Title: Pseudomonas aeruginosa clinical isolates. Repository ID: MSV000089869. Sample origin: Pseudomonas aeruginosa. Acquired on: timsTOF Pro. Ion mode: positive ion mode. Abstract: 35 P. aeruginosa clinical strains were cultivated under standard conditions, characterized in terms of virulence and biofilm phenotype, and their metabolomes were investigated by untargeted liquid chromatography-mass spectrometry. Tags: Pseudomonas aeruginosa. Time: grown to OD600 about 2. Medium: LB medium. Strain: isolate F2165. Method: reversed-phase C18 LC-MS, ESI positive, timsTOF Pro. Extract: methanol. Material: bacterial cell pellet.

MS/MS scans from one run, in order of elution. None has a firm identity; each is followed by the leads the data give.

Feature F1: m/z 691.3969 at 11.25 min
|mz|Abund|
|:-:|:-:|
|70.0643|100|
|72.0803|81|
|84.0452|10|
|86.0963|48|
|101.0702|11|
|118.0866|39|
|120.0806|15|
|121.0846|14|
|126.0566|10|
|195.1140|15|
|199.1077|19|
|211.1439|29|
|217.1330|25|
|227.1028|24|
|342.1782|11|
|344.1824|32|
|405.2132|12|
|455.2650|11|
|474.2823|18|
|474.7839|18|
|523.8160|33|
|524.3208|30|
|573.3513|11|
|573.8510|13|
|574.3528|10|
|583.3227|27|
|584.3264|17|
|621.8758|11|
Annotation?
Low-mass fragments fit 120.0806 C8H10N+, 118.0866 C5H12NO2+, 86.0963 C5H12N+, 72.0803 C4H10N+. Commonly read as 120.0806 (phenylalanine immonium), 86.0963 (leucine or isoleucine immonium), though other structures fit.

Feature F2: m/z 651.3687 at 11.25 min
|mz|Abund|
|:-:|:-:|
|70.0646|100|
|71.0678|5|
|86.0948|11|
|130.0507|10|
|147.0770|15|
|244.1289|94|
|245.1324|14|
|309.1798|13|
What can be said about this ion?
Tentative composition C31H51N6O9+. Estimated probability 0.77.
Peaks:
- 70.0646 C4H8N+
- 130.0507 C5H8NO3+
- 147.0770 C5H11N2O3+
- 244.1289 C10H18N3O4+

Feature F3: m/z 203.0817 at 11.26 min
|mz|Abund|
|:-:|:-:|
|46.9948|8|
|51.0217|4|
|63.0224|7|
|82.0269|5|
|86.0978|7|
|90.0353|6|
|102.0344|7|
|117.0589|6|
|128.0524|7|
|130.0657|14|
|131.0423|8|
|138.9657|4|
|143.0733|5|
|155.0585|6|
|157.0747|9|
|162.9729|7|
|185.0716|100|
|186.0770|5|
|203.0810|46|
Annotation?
[M+H]+ of C11H10N2O2, probably Vasicinone, O=c1c2ccccc2nc2n1CCC2O. Estimated probability 0.84.
Candidates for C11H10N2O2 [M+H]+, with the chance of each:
- Vasicinone, O=c1c2ccccc2nc2n1CCC2O (0.84)
- something else (0.16)
Peaks:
- 63.0224 C5H3+
- 102.0344 C7H4N+
- 130.0657 C9H8N+
- 185.0716 C11H9N2O+
- 203.0810 C11H11N2O2+ precursor

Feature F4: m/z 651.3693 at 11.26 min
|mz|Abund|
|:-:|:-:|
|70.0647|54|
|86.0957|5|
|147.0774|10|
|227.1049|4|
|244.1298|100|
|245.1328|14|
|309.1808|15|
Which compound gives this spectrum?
Tentative composition C31H51N6O9+. Estimated probability 0.77.
Peaks:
- 70.0647 C4H8N+
- 86.0957 C5H12N+
- 147.0774 C5H11N2O3+
- 227.1049 C11H11N6+
- 244.1298 C10H18N3O4+
- 309.1808 C16H25N2O4+

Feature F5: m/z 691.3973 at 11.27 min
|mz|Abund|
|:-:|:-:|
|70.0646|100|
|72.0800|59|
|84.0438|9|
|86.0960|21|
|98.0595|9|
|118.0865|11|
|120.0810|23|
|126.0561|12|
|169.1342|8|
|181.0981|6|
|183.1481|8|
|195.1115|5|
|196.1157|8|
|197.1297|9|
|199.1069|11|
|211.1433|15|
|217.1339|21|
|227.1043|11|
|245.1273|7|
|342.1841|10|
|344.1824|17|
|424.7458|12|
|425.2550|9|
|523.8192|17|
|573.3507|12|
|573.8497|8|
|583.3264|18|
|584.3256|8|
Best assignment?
Low-mass fragments fit 169.1342 C9H17N2O+, 120.0810 C8H10N+, 118.0865 C5H12NO2+, 86.0960 C5H12N+, 84.0438 C4H6NO+, 70.0646 C4H8N+. Commonly read as 120.0810 (phenylalanine immonium), 86.0960 (leucine or isoleucine immonium), 70.0646 (proline immonium), though other structures fit.

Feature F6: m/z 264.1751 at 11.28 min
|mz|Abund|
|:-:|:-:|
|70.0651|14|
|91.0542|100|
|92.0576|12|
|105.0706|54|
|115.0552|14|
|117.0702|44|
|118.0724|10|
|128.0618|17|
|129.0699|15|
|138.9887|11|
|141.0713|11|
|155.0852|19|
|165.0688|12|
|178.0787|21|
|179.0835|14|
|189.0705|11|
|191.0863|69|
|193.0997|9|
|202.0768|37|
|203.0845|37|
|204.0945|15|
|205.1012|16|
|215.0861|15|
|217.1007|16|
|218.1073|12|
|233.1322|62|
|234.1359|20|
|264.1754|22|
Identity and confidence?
Tentatively Nortriptyline, CNCCC=C1c2ccccc2CCc2ccccc21 (C19H21N, [M+H]+). Likely class: Dibenzocycloheptenes. Estimated probability 0.69.
Candidates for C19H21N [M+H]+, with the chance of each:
- Nortriptyline, CNCCC=C1c2ccccc2CCc2ccccc21 (0.69)
- something else (0.31)
Peaks:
- 70.0651 C4H8N+
- 91.0542 C7H7+
- 105.0706 C8H9+
- 115.0552 C9H7+
- 117.0702 C9H9+
- 128.0618 C10H8+•
- 129.0699 C10H9+
- 155.0852 C12H11+
- 178.0787 C14H10+•
- 191.0863 C15H11+
- 204.0945 C16H12+•
- 205.1012 C16H13+
- 233.1322 C18H17+
- 264.1754 C19H22N+ precursor

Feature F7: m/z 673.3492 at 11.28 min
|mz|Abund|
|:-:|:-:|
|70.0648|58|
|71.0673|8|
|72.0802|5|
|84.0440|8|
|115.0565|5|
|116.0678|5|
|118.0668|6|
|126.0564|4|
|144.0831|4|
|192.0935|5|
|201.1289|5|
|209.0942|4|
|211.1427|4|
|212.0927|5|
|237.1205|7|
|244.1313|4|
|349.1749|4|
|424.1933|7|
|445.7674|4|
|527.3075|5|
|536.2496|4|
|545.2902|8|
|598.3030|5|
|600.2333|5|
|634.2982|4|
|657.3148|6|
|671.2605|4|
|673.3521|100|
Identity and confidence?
Tentative composition C40H45N6O4+. Estimated probability 0.58.
Candidates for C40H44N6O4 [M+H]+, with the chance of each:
- CC(C)(C)OC(=O)N1CCCC1c1nc2ccc(C#Cc3ccc(-c4ccc5nc(C6CCCN6C(=O)OC(C)(C)C)[nH]c5c4)cc3)cc2[nH]1 (0.06)
- CC(C)(C)OC(=O)N1CCCC1c1ncc(-c2ccc(C#Cc3ccc4c(ccc5[nH]c(C6CCCN6C(=O)OC(C)(C)C)nc54)c3)cc2)[nH]1 (0.05)
- CC(C)(C)OC(=O)N1CCCC1c1ncc(-c2ccc3cc(C#Cc4ccc5nc(C6CCCN6C(=O)OC(C)(C)C)[nH]c5c4)ccc3c2)[nH]1 (0.05)
- CC(C)(C)OC(=O)N1CCCC1c1nc2c(ccc3cc(-c4ccc5ccc6[nH]c(C7CCCN7C(=O)OC(C)(C)C)nc6c5c4)ccc32)[nH]1 (0.05)
- CC(C)(C)OC(=O)N1CCCC1c1nc2c(ccc3cc(-c4ccc5c(ccc6[nH]c(C7CCCN7C(=O)OC(C)(C)C)nc65)c4)ccc32)[nH]1 (0.05)
- something else (0.74)
Peaks:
- 70.0648 C4H8N+
- 72.0802 C4H10N+
- 84.0440 C4H6NO+
- 424.1933 C31H24N2+•
- 527.3075 C37H39N2O+
- 673.3521 C40H45N6O4+ precursor

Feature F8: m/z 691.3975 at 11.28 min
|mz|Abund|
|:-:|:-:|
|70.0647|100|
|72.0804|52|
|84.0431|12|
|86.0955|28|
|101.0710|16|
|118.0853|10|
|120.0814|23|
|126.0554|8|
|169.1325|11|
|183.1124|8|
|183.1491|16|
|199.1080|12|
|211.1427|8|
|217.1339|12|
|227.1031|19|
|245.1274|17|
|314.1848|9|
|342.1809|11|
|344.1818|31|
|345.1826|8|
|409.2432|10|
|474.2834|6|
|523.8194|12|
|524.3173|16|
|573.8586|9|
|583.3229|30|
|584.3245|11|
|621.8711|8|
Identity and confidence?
Low-mass fragments fit 126.0554 C6H8NO2+, 120.0814 C8H10N+, 101.0710 C4H9N2O+, 72.0804 C4H10N+, 70.0647 C4H8N+. Commonly read as 120.0814 (phenylalanine immonium), 70.0647 (proline immonium), though other structures fit.

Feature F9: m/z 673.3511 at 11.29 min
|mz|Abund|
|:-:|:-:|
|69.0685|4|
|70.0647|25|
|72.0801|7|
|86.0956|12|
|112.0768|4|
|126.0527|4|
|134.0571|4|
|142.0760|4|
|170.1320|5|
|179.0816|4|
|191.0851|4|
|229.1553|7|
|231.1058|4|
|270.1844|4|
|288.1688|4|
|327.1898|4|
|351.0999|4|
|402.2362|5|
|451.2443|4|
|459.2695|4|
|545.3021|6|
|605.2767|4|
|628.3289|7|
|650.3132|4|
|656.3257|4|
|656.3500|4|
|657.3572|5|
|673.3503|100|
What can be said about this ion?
Tentative composition C31H50N6NaO9+. This ion alone may not settle the call. Estimated probability 0.61.
Peaks:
- 70.0647 C4H8N+
- 72.0801 C4H10N+
- 86.0956 C5H12N+
- 112.0768 C6H10NO+
- 126.0527 C4H9NNaO2+
- 179.0816 C9H11N2O2+
- 191.0851 C15H11+
- 229.1553 C11H21N2O3+
- 288.1688 C14H23N3NaO2+
- 656.3257 C31H47N5NaO9+
- 656.3500 C31H49N6NaO8+•
- 673.3503 C31H50N6NaO9+ precursor

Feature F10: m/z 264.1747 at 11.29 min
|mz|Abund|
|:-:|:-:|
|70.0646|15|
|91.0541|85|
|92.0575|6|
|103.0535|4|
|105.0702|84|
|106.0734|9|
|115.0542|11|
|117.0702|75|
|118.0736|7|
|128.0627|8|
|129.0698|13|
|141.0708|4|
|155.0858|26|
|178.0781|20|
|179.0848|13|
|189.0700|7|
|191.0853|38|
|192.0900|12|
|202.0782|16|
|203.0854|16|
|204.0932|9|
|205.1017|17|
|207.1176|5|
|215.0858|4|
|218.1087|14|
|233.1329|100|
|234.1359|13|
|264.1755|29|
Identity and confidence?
[M+H]+ of C19H21N, probably Nortriptyline, CNCCC=C1c2ccccc2CCc2ccccc21. Likely class: Dibenzocycloheptenes. Estimated probability 0.73.
Candidates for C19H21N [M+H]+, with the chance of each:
- Nortriptyline, CNCCC=C1c2ccccc2CCc2ccccc21 (0.73)
- something else (0.27)
Peaks:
- 70.0646 C4H8N+
- 91.0541 C7H7+ benzyl/tropylium
- 103.0535 C8H7+
- 105.0702 C8H9+
- 115.0542 C9H7+
- 117.0702 C9H9+
- 129.0698 C10H9+
- 141.0708 C11H9+
- 155.0858 C12H11+
- 178.0781 C14H10+•
- 179.0848 C14H11+
- 191.0853 C15H11+
- 205.1017 C16H13+ from *C=C1c2ccccc2CCc2ccccc21
- 207.1176 C16H15+ from *C=C1c2ccccc2CCc2ccccc21
- 218.1087 C17H14+•
- 233.1329 C18H17+
- 264.1755 C19H22N+ precursor

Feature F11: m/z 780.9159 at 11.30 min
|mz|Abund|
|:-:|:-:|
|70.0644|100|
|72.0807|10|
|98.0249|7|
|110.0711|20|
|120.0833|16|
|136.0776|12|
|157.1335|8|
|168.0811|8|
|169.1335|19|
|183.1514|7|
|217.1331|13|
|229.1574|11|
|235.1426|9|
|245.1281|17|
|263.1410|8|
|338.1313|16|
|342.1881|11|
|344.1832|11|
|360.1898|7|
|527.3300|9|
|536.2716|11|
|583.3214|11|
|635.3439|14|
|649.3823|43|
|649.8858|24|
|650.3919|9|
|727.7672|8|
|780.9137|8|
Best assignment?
Low-mass fragments fit 157.1335 C8H17N2O+, 110.0711 C5H8N3+, 72.0807 C4H10N+. Commonly read as 110.0711 (histidine immonium), though other structures fit.

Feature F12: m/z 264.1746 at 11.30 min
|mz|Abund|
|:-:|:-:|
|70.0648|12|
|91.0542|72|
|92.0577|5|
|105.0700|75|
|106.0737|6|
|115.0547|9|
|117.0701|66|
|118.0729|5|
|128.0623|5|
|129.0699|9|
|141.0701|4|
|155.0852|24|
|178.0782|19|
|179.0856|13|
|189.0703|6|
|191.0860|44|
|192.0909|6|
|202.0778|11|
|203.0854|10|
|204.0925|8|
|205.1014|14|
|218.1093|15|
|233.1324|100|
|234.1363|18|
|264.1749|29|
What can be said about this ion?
[M+H]+ of C19H21N, probably Nortriptyline, CNCCC=C1c2ccccc2CCc2ccccc21. Likely class: Dibenzocycloheptenes. Estimated probability 0.73.
Candidates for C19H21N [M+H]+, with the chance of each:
- Nortriptyline, CNCCC=C1c2ccccc2CCc2ccccc21 (0.73)
- something else (0.27)
Peaks:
- 70.0648 C4H8N+
- 91.0542 C7H7+ benzyl/tropylium
- 105.0700 C8H9+
- 115.0547 C9H7+
- 117.0701 C9H9+
- 129.0699 C10H9+
- 141.0701 C11H9+
- 155.0852 C12H11+
- 178.0782 C14H10+•
- 179.0856 C14H11+
- 191.0860 C15H11+
- 205.1014 C16H13+ from *C=C1c2ccccc2CCc2ccccc21
- 218.1093 C17H14+•
- 233.1324 C18H17+
- 264.1749 C19H22N+ precursor

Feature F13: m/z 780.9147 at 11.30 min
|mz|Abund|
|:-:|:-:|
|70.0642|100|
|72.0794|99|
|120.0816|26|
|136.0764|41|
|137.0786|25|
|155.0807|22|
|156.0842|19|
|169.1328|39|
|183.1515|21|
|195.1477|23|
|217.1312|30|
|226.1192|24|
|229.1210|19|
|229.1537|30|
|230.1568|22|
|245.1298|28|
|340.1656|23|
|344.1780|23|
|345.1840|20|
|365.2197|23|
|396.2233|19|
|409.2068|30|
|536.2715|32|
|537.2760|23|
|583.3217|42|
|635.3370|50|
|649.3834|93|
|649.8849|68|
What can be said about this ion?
Low-mass fragments fit 136.0764 C8H10NO+, 120.0816 C8H10N+. Commonly read as 136.0764 (tyrosine immonium), 120.0816 (phenylalanine immonium), though other structures fit.

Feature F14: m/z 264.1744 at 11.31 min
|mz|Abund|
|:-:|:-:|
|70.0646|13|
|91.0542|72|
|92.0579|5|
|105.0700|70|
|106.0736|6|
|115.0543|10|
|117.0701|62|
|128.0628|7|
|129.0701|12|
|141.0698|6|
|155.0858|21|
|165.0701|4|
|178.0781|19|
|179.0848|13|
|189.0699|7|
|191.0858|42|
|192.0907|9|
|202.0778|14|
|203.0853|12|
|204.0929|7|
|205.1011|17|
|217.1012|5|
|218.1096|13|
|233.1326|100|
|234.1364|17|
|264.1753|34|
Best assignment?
[M+H]+ of C19H21N, probably Nortriptyline, CNCCC=C1c2ccccc2CCc2ccccc21. Likely class: Dibenzocycloheptenes. Estimated probability 0.73.
Candidates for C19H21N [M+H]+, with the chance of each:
- Nortriptyline, CNCCC=C1c2ccccc2CCc2ccccc21 (0.73)
- something else (0.27)
Peaks:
- 70.0646 C4H8N+
- 91.0542 C7H7+ benzyl/tropylium
- 105.0700 C8H9+
- 115.0543 C9H7+
- 117.0701 C9H9+
- 129.0701 C10H9+
- 141.0698 C11H9+
- 155.0858 C12H11+
- 165.0701 C13H9+
- 178.0781 C14H10+•
- 179.0848 C14H11+
- 191.0858 C15H11+
- 205.1011 C16H13+ from *C=C1c2ccccc2CCc2ccccc21
- 218.1096 C17H14+•
- 233.1326 C18H17+
- 264.1753 C19H22N+ precursor

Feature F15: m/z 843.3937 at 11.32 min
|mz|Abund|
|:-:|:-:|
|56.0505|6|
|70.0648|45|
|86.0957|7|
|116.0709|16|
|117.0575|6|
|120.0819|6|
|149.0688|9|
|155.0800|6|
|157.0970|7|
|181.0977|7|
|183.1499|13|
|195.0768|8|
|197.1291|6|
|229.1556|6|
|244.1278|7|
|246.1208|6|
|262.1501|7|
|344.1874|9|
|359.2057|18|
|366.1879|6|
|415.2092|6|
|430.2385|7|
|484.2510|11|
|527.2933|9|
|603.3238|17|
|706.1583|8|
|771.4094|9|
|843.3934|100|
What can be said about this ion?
Low-mass fragments fit 116.0709 C5H10NO2+, 70.0648 C4H8N+. Commonly read as 70.0648 (proline immonium), though other structures fit.
